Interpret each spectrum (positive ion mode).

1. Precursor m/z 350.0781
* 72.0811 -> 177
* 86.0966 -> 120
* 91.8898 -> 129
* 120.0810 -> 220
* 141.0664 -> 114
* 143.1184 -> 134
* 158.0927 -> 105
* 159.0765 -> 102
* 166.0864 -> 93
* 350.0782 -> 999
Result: C13H17N3NaO5S+; most likely C13H17N3O5S as [M+Na]+. No structure assigned. Likely class: Benzene and substituted derivatives. Another ion of the same compound would help confirm this. Elutes at 87 s.
Peaks:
- m/z 72.0811 C4H10N+
- m/z 86.0966 C5H12N+
- m/z 120.0810 C8H10N+
- m/z 141.0664 C6H9N2O2+
- m/z 143.1184 C7H15N2O+
- m/z 158.0927 C6H12N3O2+ loss of C7H5NaO3S
- m/z 159.0765 C6H11N2O3+ loss of C7H6NNaO2S
- m/z 166.0864 C9H12NO2+ loss of C4H5N2NaO3S
- m/z 350.0782 C13H17N3NaO5S+ precursor

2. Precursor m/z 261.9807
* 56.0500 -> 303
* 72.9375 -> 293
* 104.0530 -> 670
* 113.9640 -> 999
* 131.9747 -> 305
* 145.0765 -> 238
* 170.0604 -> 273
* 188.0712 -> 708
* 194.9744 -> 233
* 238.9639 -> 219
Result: Low-mass fragments fit 56.0500 C3H6N+. Elutes at 110 s.

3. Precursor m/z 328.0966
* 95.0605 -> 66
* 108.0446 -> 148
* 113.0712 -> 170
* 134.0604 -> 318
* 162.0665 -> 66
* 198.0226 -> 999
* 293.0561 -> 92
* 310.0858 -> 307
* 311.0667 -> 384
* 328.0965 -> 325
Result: C13H18N3O5S+; most likely C13H17N3O5S as [M+H]+. No structure assigned. Likely class: Benzene and substituted derivatives. Elutes at 87 s.
Candidates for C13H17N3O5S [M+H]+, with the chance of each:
- CC(=O)Nc1ccc(S(=O)(=O)NN=C(C)CCC(=O)O)cc1: 0.14
- not listed: 0.86
Peaks:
- m/z 95.0605 C5H7N2+
- m/z 108.0446 C6H6NO+
- m/z 113.0712 C5H9N2O+
- m/z 134.0604 C8H8NO+ loss of C5H10N2O4S
- m/z 162.0665 C8H8N3O+ loss of C5H10O4S
- m/z 198.0226 C8H8NO3S+ loss of C5H10N2O2
- m/z 310.0858 C13H16N3O4S+ loss of H2O
- m/z 328.0965 C13H18N3O5S+ precursor

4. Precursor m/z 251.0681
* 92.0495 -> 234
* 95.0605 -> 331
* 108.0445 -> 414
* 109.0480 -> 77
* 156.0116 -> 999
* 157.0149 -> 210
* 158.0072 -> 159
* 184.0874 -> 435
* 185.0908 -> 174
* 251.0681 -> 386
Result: Likely Sulfapyridine, Nc1ccc(S(=O)(=O)Nc2ccccn2)cc1 (C11H11N3O2S, [M+H]+). The selected precursor is its M+1 isotope peak. Elutes at 98 s.

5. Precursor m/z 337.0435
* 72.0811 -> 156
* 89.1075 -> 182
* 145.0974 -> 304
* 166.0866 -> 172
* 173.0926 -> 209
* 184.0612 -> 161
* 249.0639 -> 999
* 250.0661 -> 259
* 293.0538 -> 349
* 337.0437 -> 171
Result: The ion is C15H10N2NaO6+. Another ion of the same compound would help confirm this. Elutes at 102 s.

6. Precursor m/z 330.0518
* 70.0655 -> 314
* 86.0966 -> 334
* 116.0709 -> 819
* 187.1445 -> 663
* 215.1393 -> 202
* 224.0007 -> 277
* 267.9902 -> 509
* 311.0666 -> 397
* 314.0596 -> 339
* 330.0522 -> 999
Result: The ion is C13H13N3NaO4S+. Another ion of the same compound would help confirm this. Elutes at 114 s.

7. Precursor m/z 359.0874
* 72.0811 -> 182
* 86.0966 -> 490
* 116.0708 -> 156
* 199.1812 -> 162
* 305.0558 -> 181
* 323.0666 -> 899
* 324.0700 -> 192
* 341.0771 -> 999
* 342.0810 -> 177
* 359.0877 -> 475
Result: Losses from the precursor: H2O to 341.0771, 2 H2O to 323.0666, 3 H2O to 305.0558. Tentative formulas, best first: C17H15N2O7+ (64% of fragment height). If right, neutral C17H14N2O7, [M+H]+. If C17H15N2O7+: fragments: 341.0771 C17H13N2O6+, 323.0666 C17H11N2O5+, 305.0558 C17H9N2O4+. Elutes at 108 s.

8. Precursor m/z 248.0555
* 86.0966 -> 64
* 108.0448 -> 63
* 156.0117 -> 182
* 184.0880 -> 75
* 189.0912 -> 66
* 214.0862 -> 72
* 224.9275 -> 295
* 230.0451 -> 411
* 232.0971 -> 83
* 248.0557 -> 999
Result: Losses from the precursor: H2O to 230.0451. Low-mass fragments fit 108.0448 C6H6NO+. Elutes at 90 s.

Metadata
Source: Homo sapiens
Instrument: Q Exactive
Preparation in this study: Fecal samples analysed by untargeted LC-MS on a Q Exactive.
Material: feces
Clinical group: inflammatory bowel disease
Study: IBD Stool Samples Metabolomics
